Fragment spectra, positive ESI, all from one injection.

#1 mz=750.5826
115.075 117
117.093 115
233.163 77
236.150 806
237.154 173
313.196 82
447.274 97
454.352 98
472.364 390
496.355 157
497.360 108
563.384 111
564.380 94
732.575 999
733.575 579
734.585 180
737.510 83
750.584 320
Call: Neutral losses: H2O to 732.575. Small ions: 117.093 C6H13O2+. Observed at 8.5 min.

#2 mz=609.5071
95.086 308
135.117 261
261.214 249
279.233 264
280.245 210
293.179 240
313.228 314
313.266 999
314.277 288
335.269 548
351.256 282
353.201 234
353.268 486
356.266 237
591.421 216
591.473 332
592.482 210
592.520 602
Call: Best ion formula, uncertain: C37H69O6+. A better scan would help confirm this. Much of the strong signal is not assigned to this ion. Observed at 8.6 min.

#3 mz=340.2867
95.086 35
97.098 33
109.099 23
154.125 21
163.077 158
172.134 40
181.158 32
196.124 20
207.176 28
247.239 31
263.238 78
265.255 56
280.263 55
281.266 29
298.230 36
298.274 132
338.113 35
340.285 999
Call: Best ion formula, uncertain: C20H38NO3+. A better scan would help confirm this. Confidence 0.87. Observed at 6.7 min.
Peak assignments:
  340.285 = C20H38NO3+ (precursor)
  298.274 = C18H36NO2+ (C2H2O lost)
  280.263 = C18H34NO+ (C2H4O2 lost)
  265.255 = C18H33O+ (C2H5NO2 lost)
  263.238 = C18H31O+ (C2H7NO2 lost)
  207.176 = C14H23O+
  181.158 = C12H21O+
  172.134 = C9H18NO2+
  163.077 = C10H11O2+
  95.086 = C7H11+

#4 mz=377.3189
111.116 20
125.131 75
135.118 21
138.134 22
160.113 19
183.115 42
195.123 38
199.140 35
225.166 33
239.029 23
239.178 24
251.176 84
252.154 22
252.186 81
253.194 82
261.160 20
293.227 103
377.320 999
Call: Best ion formula, uncertain: C28H41+. Observed at 9.0 min.

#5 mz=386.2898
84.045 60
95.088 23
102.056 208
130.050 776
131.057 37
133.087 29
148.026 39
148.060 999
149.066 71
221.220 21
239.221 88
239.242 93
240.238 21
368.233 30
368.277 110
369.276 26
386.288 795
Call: [M+H]+ of C21H39NO5; probably N-Palmitoyl glutamic acid, CCCCCCCCCCCCCCCC(=O)NC(CCC(=O)O)C(=O)O or a near isomer. Likely class: Carboxylic acids and derivatives. Confidence 0.88. Observed at 6.4 min.
Peak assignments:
  386.288 = C21H40NO5+ (precursor)
  368.277 = C21H38NO4+ (H2O lost)
  148.060 = C5H10NO4+
  130.050 = C5H8NO3+
  102.056 = C4H8NO2+
  84.045 = C4H6NO+
Candidates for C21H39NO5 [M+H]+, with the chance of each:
  N-Palmitoyl glutamic acid, CCCCCCCCCCCCCCCC(=O)NC(CCC(=O)O)C(=O)O, p=88%
  other, p=12%

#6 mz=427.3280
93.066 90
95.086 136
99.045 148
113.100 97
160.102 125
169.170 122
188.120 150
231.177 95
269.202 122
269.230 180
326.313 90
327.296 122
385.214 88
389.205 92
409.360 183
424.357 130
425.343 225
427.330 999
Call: Small ions: 169.170 C10H21N2+, 95.086 C7H11+. Observed at 8.1 min.

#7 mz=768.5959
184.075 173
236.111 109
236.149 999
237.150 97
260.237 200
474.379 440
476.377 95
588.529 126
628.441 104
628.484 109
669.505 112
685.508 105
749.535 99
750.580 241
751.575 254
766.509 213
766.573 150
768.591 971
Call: Best ion formula, uncertain: C44H82NO9+. A better scan would help confirm this. Confidence 0.72. Observed at 8.5 min.
Peak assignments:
  768.591 = C44H82NO9+ (precursor)
  751.575 = C44H79O9+ (NH3 lost)
  669.505 = C42H69O6+ (C2H13NO3 lost)
  628.484 = C35H66NO8+
  628.441 = C34H62NO9+
  476.377 = C29H50NO4+
  474.379 = C26H52NO6+
  260.237 = C18H30N+
  236.149 = C10H22NO5+
  236.111 = C9H18NO6+
  184.075 = C12H10NO+

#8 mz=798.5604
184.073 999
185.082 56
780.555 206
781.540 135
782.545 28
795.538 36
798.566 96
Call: Ion C44H81NO9P+, likely [M+H]+ of C44H80NO9P; structure open. Likely class: Glycerophospholipids. Confidence 0.87. Observed at 8.0 min.
Peak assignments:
  798.566 = C44H81NO9P+ (precursor)
  781.540 = C44H78O9P+ (NH3 lost)
  780.555 = C44H79NO8P+ (H2O lost)
  185.082 = C9H13O4+
  184.073 = C5H15NO4P+

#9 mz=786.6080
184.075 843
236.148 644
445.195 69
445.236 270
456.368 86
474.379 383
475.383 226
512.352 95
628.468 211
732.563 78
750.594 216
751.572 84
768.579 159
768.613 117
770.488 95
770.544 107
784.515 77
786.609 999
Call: A weak lead: SM 38:4;O3, C43H81N2O7P, [M+NH4]+. Confidence 0.58. Observed at 7.2 min.
Peak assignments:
  786.609 = C43H85N3O7P+ (precursor)
  751.572 = C43H80N2O6P+ (H2O + NH3 lost)
  750.594 = C43H81N3O5P+ (2 H2O lost)
  732.563 = C39H79N3O7P+ (C4H6 lost)
  628.468 = C35H67NO6P+
  512.352 = C28H51NO5P+
  475.383 = C30H51O4+
  445.236 = C22H38O7P+

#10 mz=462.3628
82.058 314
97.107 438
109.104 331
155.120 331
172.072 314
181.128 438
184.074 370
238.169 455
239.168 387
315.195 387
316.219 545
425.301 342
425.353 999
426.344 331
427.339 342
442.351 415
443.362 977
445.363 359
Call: Neutral losses: 2 H2O to 426.344. Small ions: 155.120 C8H15N2O+. Observed at 7.2 min.

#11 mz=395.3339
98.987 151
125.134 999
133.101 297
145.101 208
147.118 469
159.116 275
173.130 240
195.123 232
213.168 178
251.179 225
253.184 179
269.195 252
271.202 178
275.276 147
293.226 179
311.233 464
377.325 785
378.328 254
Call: Composition C28H43O+; not identified further. A better scan would help confirm this. Confidence 0.90. Observed at 7.0 min.
Peak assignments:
  377.325 = C28H41+ (H2O lost)
  293.226 = C22H29+
  275.276 = C20H35+
  251.179 = C19H23+
  159.116 = C12H15+
  147.118 = C11H15+
  145.101 = C11H13+
  133.101 = C10H13+
  125.134 = C9H17+
Candidates, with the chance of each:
  1alpha-hydroxyvitamin D2, C=C1C(=CC=C2CCCC3(C)C2CCC3C(C)C=CC(C)C(C)C)CC(O)CC1O as [M+H-H2O]+, p=16%
  ergosta-5,7,22,24(28)-tetraen-3beta-ol, C=C(C=CC(C)C1CCC2C3=CC=C4CC(O)CCC4(C)C3CCC21C)C(C)C as [M+H]+, p=7%
  CC(C)=C(C)CCC(C)C1CCC2C3C=CC4=CC(=O)CCC4(C)C3CCC12C as [M+H]+, p=5%
  C=C1CCC(O)CC1=CC=C1CCCC2(C)C1CCC2C(C)C=CC(=C)C(C)C as [M+H]+, p=3%
  other, p=69%

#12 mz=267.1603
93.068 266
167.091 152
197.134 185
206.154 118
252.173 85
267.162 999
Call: Best ion formula, uncertain: C15H23O4+. A better scan would help confirm this. Observed at 9.1 min.

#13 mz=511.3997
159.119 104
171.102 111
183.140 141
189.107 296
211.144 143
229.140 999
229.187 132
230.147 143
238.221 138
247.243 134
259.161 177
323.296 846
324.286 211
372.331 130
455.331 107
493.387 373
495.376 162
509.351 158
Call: Composition C30H55O6+; not identified further. A better scan would help confirm this. Much of the strong signal is not assigned to this ion. Observed at 8.5 min.

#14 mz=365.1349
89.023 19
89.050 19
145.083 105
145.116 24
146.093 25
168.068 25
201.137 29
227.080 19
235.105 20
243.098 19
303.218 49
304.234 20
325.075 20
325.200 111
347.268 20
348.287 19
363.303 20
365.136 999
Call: Composition C20H22NaO5+; not identified further. This ion alone may not settle the call. Observed at 6.7 min.

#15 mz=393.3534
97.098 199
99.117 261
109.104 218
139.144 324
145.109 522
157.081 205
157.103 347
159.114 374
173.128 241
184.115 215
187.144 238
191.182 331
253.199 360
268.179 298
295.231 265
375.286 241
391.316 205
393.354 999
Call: Best ion formula, uncertain: C29H45+. A better scan would help confirm this. Much of the strong signal is not assigned to this ion. Observed at 8.1 min.

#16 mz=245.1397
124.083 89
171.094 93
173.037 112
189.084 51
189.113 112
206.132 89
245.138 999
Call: Best ion formula, uncertain: C12H21O5+. A better scan would help confirm this. Observed at 7.8 min.

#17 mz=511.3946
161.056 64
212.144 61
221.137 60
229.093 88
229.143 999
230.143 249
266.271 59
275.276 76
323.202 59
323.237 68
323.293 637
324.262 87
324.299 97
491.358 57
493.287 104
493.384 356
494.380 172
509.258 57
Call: Ion C30H55O6+, likely [M+H]+ of C30H54O6; structure open. Likely class: Fatty Acyls. A better scan would help confirm this. Confidence 0.90. Observed at 8.5 min.
Peak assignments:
  493.384 = C30H53O5+ (H2O lost)
  323.293 = C21H39O2+
  275.276 = C20H35+
  229.143 = C12H21O4+
Candidates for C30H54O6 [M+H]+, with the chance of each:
  CCCCCCCCC=CCCCCCCCC(=O)OCC(C)OC(=O)CCCCCCCC(=O)O (in silico), p=4%
  CCCCCCCCC=CCCCCCCCC(=O)OCCCOC(=O)CCCCCCCC(=O)O (in silico), p=4%
  CCCCCCCCC=CCCCCCCCC(=O)OC(C)COC(=O)CCCCCCCC(=O)O (in silico), p=3%
  other, p=89%

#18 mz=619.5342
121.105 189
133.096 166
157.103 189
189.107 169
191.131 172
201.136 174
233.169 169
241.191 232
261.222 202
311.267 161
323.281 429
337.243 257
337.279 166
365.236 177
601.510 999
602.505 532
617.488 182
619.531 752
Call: Best ion formula, uncertain: C39H71O5+. A better scan would help confirm this. Much of the strong signal is not assigned to this ion. Observed at 9.5 min.

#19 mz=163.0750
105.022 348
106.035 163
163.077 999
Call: Best ion formula, uncertain: C10H11O2+. May be an in-source fragment. Observed at 9.8 min.

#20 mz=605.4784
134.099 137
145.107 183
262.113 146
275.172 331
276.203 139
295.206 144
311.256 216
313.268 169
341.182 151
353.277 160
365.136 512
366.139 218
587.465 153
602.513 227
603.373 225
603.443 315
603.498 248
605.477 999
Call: Neutral losses: H2O to 587.465. Observed at 9.0 min.

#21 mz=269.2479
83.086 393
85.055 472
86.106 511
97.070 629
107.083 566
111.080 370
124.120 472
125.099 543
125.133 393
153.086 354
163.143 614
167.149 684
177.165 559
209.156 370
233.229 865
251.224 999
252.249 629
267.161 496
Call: Composition C17H33O2+; not identified further. A better scan would help confirm this. Much of the strong signal is not assigned to this ion. Observed at 7.4 min.

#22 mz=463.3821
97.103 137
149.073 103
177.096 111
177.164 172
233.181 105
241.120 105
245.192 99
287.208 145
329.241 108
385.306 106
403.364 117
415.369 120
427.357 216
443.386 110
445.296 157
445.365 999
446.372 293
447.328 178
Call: Best ion formula, uncertain: C29H51O4+. A better scan would help confirm this. Confidence 0.70. Observed at 7.8 min.
Peak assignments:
  445.365 = C29H49O3+ (H2O lost)
  427.357 = C29H47O2+ (2 H2O lost)
  385.306 = C26H41O2+ (C3H10O2 lost)
  245.192 = C17H25O+
  177.164 = C13H21+
  97.103 = C7H13+

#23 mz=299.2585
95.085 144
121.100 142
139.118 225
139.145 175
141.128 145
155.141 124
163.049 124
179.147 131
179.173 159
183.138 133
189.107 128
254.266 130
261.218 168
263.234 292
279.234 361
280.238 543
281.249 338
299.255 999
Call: Best ion formula, uncertain: C18H35O3+. Observed at 5.6 min.

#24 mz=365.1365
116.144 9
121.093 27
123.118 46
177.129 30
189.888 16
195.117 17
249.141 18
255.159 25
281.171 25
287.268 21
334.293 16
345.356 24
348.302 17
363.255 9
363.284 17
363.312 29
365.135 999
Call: Best ion formula, uncertain: C20H22NaO5+. This ion alone may not settle the call. Observed at 8.6 min.

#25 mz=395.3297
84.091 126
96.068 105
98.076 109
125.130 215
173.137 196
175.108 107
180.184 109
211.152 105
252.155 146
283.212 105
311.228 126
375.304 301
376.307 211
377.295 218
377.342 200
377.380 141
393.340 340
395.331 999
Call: Best ion formula, uncertain: C28H43O+. This ion alone may not settle the call. Much of the strong signal is not assigned to this ion. Observed at 8.0 min.

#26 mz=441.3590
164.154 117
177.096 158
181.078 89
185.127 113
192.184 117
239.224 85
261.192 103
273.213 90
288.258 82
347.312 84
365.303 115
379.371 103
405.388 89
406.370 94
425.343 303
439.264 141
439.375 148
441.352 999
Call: Unknown. Observed at 8.0 min.

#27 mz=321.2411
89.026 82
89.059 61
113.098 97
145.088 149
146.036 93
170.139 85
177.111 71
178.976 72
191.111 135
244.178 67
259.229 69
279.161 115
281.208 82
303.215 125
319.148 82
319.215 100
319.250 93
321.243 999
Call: Composition C18H34NaO3+; not identified further. This ion alone may not settle the call. Observed at 6.8 min.

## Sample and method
Sample origin: Homo sapiens
MS platform: maXis
Preparation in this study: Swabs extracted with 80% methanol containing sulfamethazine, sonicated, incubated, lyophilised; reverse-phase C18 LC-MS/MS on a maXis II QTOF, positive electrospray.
This injection: method: reverse phase C18, positive ESI, maXis II; extract: 80% methanol; treatment: decomposition of donor body outdoors; material: skin swab; clinical group: deceased
Dataset: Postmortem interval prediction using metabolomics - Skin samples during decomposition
